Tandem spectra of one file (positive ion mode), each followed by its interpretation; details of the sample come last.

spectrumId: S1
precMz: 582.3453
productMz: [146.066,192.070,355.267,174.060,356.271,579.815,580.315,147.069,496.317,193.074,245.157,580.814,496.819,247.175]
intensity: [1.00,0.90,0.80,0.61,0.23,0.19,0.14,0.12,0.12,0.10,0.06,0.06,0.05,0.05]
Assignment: Ion formula C34H48NO7+; adduct and structure open. This scan alone may not settle the call. RT = 376 s

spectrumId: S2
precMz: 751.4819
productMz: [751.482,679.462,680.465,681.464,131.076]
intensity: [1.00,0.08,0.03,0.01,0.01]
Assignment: Tentative composition C36H72NaO14+. This ion alone may not settle the call. RT = 377 s

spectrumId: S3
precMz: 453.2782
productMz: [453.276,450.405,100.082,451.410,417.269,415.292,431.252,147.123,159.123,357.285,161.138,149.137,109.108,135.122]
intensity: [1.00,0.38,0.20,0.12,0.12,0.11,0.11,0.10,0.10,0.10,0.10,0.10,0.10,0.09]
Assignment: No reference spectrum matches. No confident formula. Low-mass fragments fit 159.123 C6H15N4O+. RT = 380 s

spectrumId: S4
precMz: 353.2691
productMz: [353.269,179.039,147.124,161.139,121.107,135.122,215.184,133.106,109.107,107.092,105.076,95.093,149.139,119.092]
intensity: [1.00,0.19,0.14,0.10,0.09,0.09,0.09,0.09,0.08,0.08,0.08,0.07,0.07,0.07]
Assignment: Tentative composition C21H37O4+. This scan alone may not settle the call. RT = 380 s

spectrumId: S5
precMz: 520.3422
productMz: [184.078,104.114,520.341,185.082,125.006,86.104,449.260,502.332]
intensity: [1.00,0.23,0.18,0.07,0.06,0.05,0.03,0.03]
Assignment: Likely formula C26H50NO7P ([M+H]+, ion C26H51NO7P+). Likely class: Glycerophospholipids. RT = 384 s.
Peak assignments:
- 520.341 C26H51NO7P+ precursor
- 184.078 C12H10NO+

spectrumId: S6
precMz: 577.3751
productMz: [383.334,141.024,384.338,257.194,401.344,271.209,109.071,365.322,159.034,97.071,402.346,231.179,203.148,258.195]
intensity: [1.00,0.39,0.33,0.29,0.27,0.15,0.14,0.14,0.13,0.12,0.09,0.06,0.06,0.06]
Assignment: Likely formula C33H52O8 ([M+H]+, ion C33H53O8+). Likely class: Steroids and steroid derivatives. RT = 389 s.
Peak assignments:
- 401.344 C27H45O2+
- 383.334 C27H43O+
- 365.322 C27H41+
- 271.209 C19H27O+
- 257.194 C18H25O+

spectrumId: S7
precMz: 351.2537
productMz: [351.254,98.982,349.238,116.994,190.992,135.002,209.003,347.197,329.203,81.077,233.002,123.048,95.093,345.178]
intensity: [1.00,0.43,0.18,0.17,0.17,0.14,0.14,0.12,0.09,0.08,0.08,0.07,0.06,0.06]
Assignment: Ion formula C19H36NaO4+; adduct and structure open. This ion alone may not settle the call. RT = 390 s

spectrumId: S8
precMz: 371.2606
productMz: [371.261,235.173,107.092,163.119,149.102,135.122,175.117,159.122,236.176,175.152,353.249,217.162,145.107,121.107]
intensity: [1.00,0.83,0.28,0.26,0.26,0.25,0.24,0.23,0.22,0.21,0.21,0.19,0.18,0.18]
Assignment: Tentative composition C24H35O3+. Some main peaks are unassigned, so the spectrum may be mixed. RT = 394 s

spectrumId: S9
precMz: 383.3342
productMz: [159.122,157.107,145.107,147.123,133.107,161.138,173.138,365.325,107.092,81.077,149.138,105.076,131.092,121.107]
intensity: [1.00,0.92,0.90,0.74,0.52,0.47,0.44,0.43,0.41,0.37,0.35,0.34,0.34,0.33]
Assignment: Ion formula C27H43O+; adduct and structure open. Some main peaks are unassigned, so the spectrum may be mixed. RT = 400 s

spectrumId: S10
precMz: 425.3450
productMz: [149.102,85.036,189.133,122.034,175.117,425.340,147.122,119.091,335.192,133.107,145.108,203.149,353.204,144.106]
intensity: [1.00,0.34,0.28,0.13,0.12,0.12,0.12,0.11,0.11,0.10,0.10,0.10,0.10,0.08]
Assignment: Tentative composition C29H45O2+. Some main peaks are unassigned, so the spectrum may be mixed. RT = 401 s

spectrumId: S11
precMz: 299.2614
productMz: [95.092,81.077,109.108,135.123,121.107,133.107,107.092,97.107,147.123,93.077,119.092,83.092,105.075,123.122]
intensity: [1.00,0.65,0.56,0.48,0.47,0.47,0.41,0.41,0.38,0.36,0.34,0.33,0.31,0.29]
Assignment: Ion formula C18H35O3+; adduct and structure open. This ion alone may not settle the call. Some main peaks are unassigned, so the spectrum may be mixed. RT = 405 s

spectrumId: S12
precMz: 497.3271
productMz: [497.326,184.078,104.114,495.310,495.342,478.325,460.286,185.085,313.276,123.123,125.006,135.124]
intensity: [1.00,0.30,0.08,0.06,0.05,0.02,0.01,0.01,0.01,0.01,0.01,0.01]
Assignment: Tentative composition C29H46NaO5+. This scan alone may not settle the call. RT = 415 s

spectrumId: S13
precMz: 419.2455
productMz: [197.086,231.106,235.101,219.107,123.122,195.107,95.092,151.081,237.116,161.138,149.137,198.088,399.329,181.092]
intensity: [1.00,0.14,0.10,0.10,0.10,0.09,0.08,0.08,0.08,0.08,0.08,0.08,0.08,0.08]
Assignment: Tentative composition C24H35O6+. This scan alone may not settle the call. Some main peaks are unassigned, so the spectrum may be mixed. RT = 416 s

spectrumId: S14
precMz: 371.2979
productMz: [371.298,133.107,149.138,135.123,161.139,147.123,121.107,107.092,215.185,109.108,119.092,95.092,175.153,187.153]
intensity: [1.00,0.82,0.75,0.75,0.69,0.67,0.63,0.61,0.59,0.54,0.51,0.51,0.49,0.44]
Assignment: Tentative composition C25H39O2+. This scan alone may not settle the call. Some main peaks are unassigned, so the spectrum may be mixed. RT = 420 s

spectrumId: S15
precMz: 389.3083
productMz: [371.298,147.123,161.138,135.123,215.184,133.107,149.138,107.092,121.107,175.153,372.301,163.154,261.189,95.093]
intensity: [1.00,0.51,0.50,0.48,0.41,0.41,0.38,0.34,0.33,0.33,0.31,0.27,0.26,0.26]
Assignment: Ion formula C25H41O3+; adduct and structure open. Some main peaks are unassigned, so the spectrum may be mixed. RT = 420 s

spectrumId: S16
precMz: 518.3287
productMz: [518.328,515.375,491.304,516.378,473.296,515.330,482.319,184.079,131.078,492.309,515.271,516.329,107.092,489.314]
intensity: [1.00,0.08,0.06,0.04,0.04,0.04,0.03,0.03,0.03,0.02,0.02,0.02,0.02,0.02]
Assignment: Tentative composition C26H49NO7P+. This scan alone may not settle the call. RT = 425 s

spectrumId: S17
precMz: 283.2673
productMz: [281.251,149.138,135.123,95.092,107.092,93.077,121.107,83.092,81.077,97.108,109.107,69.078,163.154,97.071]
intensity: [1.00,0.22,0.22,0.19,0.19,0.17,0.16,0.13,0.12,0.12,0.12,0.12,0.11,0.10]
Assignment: Tentative composition C18H35O2+. Some main peaks are unassigned, so the spectrum may be mixed. RT = 431 s

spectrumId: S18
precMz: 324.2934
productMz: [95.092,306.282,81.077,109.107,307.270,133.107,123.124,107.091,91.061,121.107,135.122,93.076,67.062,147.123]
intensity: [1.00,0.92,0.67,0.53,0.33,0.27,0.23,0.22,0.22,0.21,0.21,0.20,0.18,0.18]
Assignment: Tentative composition C20H38NO2+. This scan alone may not settle the call. Some main peaks are unassigned, so the spectrum may be mixed. RT = 433 s

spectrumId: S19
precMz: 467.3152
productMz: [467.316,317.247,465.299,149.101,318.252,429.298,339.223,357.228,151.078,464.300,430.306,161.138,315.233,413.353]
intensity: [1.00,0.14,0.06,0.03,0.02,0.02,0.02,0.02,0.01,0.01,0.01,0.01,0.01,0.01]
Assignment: Tentative composition C28H44NaO4+. This scan alone may not settle the call. RT = 434 s.
Peak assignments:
- 467.316 C28H44NaO4+ precursor
- 429.298 C25H42NaO4+

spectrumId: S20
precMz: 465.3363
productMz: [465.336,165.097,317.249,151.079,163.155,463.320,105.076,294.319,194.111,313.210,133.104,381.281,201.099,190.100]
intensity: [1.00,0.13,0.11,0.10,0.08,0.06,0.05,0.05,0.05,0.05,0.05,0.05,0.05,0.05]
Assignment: Tentative composition C29H46NaO3+. This ion alone may not settle the call. RT = 441 s

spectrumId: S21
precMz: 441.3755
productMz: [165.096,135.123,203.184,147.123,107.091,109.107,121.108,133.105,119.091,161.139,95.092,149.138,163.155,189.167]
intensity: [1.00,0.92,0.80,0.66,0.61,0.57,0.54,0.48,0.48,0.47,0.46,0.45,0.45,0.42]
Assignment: Tentative composition C30H49O2+. Some main peaks are unassigned, so the spectrum may be mixed. RT = 457 s

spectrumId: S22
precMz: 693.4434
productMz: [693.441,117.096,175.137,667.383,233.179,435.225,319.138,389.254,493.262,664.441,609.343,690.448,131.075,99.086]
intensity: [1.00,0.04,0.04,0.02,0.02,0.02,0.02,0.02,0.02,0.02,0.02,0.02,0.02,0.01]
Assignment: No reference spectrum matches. No confident formula. RT = 461 s

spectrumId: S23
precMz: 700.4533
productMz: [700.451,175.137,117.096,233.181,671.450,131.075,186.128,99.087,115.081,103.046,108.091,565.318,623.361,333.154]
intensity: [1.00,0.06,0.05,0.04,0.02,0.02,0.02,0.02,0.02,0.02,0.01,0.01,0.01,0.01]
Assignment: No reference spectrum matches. No confident formula. RT = 472 s

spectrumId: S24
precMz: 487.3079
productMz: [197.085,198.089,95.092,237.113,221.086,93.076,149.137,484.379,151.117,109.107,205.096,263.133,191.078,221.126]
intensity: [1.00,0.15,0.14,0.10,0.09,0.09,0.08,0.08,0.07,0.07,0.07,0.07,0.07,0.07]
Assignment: Ion formula C29H43O6+; adduct and structure open. This scan alone may not settle the call. Some main peaks are unassigned, so the spectrum may be mixed. RT = 476 s

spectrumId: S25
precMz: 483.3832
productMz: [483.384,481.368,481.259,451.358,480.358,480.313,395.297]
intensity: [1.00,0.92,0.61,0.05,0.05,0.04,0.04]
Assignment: Tentative composition C30H52NaO3+. This scan alone may not settle the call. RT = 485 s

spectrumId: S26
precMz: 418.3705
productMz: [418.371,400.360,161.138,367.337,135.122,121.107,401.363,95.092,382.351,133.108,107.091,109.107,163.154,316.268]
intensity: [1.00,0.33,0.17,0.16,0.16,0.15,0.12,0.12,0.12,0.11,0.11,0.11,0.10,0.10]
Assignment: Ion formula C27H48NO2+; adduct and structure open. RT = 487 s

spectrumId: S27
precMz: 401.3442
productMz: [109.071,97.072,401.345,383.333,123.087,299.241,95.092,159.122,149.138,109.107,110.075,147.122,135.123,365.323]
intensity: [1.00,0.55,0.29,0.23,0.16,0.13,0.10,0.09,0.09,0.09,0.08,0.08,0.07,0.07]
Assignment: Likely formula C27H44O2 ([M+H]+, ion C27H45O2+). Some main peaks are unassigned, so the spectrum may be mixed. RT = 490 s

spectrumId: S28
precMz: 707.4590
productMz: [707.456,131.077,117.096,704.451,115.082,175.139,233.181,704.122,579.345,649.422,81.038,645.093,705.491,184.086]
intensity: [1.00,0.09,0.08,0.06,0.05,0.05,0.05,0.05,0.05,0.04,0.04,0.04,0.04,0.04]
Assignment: Tentative composition C34H68NaO13+. This scan alone may not settle the call. RT = 491 s

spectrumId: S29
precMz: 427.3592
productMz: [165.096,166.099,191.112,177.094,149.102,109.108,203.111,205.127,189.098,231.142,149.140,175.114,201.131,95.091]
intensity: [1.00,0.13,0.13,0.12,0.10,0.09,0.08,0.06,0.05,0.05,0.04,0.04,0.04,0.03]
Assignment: Ion formula C29H47O2+; adduct and structure open. This scan alone may not settle the call. Some main peaks are unassigned, so the spectrum may be mixed. RT = 497 s

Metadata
Species: Mus musculus
MS platform: impact
Method: LC-MS C18 positive ESI, maXis Impact
Health: Chagas disease (infected)
Infection phase: post
Material: feces
Time: day 21 post-infection
Treatment: Trypanosoma cruzi infection (CL+Luc)
Latitude and longitude as deposited: 32.84 N, 117.26 W
Extract: 50% methanol
Repository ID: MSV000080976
